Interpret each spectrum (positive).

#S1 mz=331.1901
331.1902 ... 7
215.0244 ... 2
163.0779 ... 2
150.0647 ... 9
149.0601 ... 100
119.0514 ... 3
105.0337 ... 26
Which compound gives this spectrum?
Tentatively 2-(2-heptoxyethoxy)ethyl benzoate, CCCCCCCOCCOCCOC(=O)c1ccccc1 (C18H28O4, [M+Na]+). (p = 0.58). Elutes at 6.4 min.
Possible structures for C18H28O4 [M+Na]+ (probability): 2-(2-heptoxyethoxy)ethyl benzoate, CCCCCCCOCCOCCOC(=O)c1ccccc1 (58%); not listed (42%)
Assigned peaks: 331.1902: precursor; 149.0601: C9H9O2+ loss of C9H19NaO2; 105.0337: C7H5O+

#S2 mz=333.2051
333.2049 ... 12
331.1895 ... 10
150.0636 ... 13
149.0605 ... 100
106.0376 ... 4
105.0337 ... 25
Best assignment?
Tentative composition C18H30NaO4+. This ion alone may not settle the call. (p = 0.56). Elutes at 6.4 min.
Assigned peaks: 333.2049: precursor; 149.0605: C9H9O2+ loss of C9H21NaO2; 105.0337: C7H5O+

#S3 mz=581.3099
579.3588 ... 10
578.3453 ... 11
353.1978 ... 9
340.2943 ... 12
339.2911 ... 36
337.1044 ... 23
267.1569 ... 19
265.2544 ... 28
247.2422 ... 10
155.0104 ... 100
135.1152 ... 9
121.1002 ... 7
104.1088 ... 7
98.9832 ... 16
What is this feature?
Probably LPI 18:1, C27H51O12P, as [M+H-H2O]+. (p = 0.76). Elutes at 6.6 min.
Assigned peaks: 353.1978: C19H29O6+; 339.2911: C21H39O3+; 337.1044: C13H22O8P+; 267.1569: C15H23O4+; 265.2544: C18H33O+; 247.2422: C18H31+; 155.0104: C3H8O5P+; 135.1152: C10H15+; 121.1002: C9H13+; 98.9832: H4O4P+

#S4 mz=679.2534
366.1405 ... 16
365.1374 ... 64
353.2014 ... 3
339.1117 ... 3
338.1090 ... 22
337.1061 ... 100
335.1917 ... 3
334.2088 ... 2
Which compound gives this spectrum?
Tentative composition C38H40NaO10+. This ion alone may not settle the call. (p = 0.66). Elutes at 6.6 min.

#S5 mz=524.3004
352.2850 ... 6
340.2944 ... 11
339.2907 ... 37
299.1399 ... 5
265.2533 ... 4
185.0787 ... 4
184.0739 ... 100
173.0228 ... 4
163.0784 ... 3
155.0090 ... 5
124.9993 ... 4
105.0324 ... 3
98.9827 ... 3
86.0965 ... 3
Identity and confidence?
C24H47NO9P+; most likely C24H46NO9P as [M+H]+. No structure assigned. Class: Glycerophospholipids. A better scan would help confirm this. (p = 0.92). Elutes at 6.6 min.
Assigned peaks: 352.2850: C21H38NO3+ loss of C3H9O6P; 339.2907: C21H39O3+ loss of C3H8NO6P; 265.2533: C18H33O+; 184.0739: C5H15NO4P+; 155.0090: C3H8O5P+

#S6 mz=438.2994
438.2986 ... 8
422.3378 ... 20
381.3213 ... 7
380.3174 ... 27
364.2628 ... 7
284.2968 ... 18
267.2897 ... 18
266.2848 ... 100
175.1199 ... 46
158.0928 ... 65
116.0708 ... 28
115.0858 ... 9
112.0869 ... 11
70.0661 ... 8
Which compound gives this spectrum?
C21H45NO6P+; most likely C21H44NO6P as [M+H]+. No structure assigned. Class: Glycerophospholipids. A better scan would help confirm this. (p = 0.91). Elutes at 6.7 min.
Assigned peaks: 438.2986: precursor; 364.2628: C18H39NO4P+ loss of C3H6O2; 284.2968: C18H38NO+ loss of C3H7O5P; 266.2848: C18H36N+ loss of C3H9O6P; 116.0708: C5H10NO2+; 70.0661: C4H8N+

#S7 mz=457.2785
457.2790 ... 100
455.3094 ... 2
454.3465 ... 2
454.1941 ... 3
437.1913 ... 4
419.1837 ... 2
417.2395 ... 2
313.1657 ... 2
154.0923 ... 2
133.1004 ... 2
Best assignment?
Tentative composition C22H42NaO8+. A better scan would help confirm this. Elutes at 6.7 min.

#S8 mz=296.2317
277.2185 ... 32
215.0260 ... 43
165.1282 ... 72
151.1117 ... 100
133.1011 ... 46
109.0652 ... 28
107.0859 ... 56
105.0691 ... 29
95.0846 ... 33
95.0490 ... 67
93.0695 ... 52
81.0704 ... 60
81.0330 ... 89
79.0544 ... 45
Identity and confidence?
Tentatively the lipid FA 18:3;O (C18H30O3, [M+H]+). The selected precursor is its M+1 isotope peak. (p = 0.64). Elutes at 6.8 min.

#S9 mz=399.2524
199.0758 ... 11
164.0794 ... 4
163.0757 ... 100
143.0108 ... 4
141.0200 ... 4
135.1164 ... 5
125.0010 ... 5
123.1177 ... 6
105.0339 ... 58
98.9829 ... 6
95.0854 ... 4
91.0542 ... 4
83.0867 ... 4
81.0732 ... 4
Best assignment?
Tentatively Tri(butoxyethyl)phosphate, CCCCOCCOP(=O)(OCCOCCCC)OCCOCCCC (C18H39O7P, [M+H]+). Class: Organic phosphoric acids and derivatives. A better scan would help confirm this. (p = 0.70). Elutes at 6.8 min.
Possible structures for C18H39O7P [M+H]+ (probability): Tri(butoxyethyl)phosphate, CCCCOCCOP(=O)(OCCOCCCC)OCCOCCCC (75%); tris[1-(2-methylpropoxy)ethyl] phosphate, CC(C)COC(C)OP(=O)(OC(C)OCC(C)C)OC(C)OCC(C)C (3%); tris[2-(2-methylpropoxy)ethyl] phosphate, CC(C)COCCOP(=O)(OCCOCC(C)C)OCCOCC(C)C (3%); not listed (19%)
Assigned peaks: 163.0757: C10H11O2+; 143.0108: C2H8O5P+; 141.0200: C6H5O4+; 135.1164: C10H15+; 125.0010: C2H6O4P+; 123.1177: C9H15+; 105.0339: C7H5O+; 98.9829: H4O4P+; 95.0854: C7H11+; 83.0867: C6H11+

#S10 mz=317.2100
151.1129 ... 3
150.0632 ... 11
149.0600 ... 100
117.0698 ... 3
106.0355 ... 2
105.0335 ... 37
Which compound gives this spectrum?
Tentatively the lipid FA 18:3;O (C18H30O3, [M+Na]+). This ion alone may not settle the call. (p = 0.64). Elutes at 6.8 min.
Assigned peaks: 149.0600: C9H9O2+ loss of C9H21NaO; 105.0335: C7H5O+

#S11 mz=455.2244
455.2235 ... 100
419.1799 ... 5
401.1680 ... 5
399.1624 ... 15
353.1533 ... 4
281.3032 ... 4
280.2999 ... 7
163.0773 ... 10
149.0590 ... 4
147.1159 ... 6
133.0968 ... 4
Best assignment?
C21H36NaO9+; most likely C21H36O9 as [M+Na]+. No structure assigned. This ion alone may not settle the call. (p = 0.80). Elutes at 6.8 min.
Assigned peaks: 455.2235: precursor; 399.1624: C17H28NaO9+ loss of C4H8; 163.0773: C10H11O2+

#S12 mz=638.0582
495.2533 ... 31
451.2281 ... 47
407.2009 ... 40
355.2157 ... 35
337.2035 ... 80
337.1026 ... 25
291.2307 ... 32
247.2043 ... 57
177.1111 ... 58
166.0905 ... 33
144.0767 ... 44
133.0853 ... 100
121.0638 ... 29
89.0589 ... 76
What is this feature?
Fragments with one fitting formula: 89.0589 C4H9O2+. Elutes at 6.9 min.

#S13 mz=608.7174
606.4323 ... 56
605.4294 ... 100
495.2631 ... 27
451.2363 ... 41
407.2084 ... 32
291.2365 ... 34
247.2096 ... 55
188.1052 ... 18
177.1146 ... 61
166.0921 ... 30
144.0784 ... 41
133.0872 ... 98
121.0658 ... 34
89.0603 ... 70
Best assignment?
Fragments with one fitting formula: 89.0603 C4H9O2+. Elutes at 6.9 min.

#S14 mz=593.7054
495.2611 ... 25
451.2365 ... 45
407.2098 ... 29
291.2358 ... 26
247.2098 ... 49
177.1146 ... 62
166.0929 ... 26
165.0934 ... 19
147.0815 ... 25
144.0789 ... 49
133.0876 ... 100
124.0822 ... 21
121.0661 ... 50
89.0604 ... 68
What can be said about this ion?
Fragments with one fitting formula: 89.0604 C4H9O2+. Elutes at 6.9 min.

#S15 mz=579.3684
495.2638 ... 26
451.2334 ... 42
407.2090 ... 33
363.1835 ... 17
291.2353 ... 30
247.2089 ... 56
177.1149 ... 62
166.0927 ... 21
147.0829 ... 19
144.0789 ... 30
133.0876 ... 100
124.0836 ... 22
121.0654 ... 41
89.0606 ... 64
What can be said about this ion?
Fragments with one fitting formula: 89.0606 C4H9O2+. Elutes at 6.9 min.

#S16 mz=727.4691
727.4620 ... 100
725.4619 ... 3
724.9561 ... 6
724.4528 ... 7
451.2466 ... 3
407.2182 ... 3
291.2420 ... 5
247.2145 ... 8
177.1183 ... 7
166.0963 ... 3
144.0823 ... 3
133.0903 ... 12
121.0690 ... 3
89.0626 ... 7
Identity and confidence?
Tentative composition C37H68NaO12+. This ion alone may not settle the call. Elutes at 6.9 min.

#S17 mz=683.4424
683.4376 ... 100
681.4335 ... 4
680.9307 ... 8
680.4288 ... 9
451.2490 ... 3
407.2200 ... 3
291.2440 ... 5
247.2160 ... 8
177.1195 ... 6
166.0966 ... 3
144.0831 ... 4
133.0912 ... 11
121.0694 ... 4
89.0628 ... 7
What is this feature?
Tentative composition C35H64NaO11+. A better scan would help confirm this. Elutes at 7.0 min.

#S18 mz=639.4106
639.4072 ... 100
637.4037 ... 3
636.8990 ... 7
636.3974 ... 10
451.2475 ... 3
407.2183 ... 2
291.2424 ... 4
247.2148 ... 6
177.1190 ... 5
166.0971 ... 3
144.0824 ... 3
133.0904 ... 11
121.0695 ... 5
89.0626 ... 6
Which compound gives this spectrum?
Tentative composition C33H60NaO10+. A better scan would help confirm this. Elutes at 7.0 min.

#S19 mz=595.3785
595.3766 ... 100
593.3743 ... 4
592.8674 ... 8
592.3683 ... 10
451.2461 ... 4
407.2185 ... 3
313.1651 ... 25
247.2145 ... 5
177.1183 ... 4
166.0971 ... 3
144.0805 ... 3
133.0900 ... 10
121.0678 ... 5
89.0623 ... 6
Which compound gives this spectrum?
Tentative composition C31H56NaO9+. A better scan would help confirm this. Elutes at 7.0 min.

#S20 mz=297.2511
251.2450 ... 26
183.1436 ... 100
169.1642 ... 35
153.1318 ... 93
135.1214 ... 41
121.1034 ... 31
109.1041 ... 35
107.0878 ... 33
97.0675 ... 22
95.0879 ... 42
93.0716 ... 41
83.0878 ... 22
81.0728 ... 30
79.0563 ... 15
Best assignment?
Neutral losses: CH2O2 to 251.2450. Fragments with one fitting formula: 93.0716 C7H9+, 79.0563 C6H7+. Elutes at 7.1 min.

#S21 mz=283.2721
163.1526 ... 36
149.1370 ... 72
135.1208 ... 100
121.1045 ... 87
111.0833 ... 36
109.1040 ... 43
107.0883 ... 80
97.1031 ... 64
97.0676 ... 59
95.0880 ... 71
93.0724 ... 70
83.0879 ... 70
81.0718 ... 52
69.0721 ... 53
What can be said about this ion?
Fragments with one fitting formula: 81.0718 C6H9+. Elutes at 7.2 min.

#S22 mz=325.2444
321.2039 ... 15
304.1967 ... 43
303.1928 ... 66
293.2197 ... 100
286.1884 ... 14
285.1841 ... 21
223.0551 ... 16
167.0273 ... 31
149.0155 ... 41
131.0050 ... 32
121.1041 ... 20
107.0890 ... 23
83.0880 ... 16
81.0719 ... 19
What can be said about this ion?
Neutral losses: CH4O to 293.2197. Fragments with one fitting formula: 81.0719 C6H9+. Elutes at 7.2 min.

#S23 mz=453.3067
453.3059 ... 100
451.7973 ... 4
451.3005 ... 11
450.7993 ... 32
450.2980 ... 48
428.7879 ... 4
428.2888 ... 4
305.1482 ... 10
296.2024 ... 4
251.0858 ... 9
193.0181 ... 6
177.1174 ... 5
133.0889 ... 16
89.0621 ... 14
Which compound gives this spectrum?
Tentative composition C22H45O9+. This spectrum alone may not be enough to confirm it. Much of the strong signal is not assigned to this ion. Elutes at 7.3 min.

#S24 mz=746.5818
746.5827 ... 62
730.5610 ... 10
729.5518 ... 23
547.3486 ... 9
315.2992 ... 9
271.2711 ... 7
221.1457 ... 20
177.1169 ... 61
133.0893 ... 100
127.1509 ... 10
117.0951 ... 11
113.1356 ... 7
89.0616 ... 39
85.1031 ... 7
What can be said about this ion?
Neutral losses: NH3 to 729.5518. Fragments with one fitting formula: 89.0616 C4H9O2+, 85.1031 C6H13+. Elutes at 7.3 min.

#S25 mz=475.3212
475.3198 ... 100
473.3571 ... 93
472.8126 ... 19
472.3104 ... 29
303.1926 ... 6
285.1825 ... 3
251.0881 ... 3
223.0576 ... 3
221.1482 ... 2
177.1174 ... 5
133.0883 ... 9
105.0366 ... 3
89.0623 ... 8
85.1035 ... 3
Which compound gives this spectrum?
Tentative composition C27H43N2O5+. This spectrum alone may not be enough to confirm it. Elutes at 7.3 min.

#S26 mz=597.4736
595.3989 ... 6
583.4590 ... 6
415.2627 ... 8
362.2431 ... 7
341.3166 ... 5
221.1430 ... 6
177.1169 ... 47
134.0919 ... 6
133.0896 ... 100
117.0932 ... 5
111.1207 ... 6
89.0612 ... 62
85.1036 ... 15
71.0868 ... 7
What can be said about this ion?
Fragments with one fitting formula: 89.0612 C4H9O2+, 71.0868 C5H11+. Elutes at 7.3 min.

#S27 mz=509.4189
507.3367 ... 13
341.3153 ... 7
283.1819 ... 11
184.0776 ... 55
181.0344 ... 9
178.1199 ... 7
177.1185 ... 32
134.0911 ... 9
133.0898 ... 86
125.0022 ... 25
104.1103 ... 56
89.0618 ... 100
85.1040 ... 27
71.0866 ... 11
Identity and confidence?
Fragments with one fitting formula: 89.0618 C4H9O2+, 71.0866 C5H11+. Elutes at 7.3 min.

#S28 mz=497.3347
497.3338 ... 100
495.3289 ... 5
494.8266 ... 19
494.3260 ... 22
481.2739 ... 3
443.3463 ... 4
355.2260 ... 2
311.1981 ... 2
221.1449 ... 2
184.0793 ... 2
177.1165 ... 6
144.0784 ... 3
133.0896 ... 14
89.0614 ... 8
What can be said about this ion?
Fragments with one fitting formula: 89.0614 C4H9O2+. Elutes at 7.4 min.

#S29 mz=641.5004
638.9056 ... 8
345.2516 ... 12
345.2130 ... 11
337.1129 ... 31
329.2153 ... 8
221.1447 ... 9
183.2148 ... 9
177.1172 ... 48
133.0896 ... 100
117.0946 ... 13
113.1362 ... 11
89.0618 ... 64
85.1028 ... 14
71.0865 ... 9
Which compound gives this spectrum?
Fragments with one fitting formula: 89.0618 C4H9O2+, 85.1028 C6H13+, 71.0865 C5H11+. Elutes at 7.4 min.

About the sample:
Sample origin: Homo sapiens
Instrument: maXis
Preparation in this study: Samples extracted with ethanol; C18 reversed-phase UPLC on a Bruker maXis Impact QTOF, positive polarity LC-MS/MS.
Clinical group: healthy late preterm infant
Material: feces
Method: C18 RP-UPLC maXis Impact positive mode
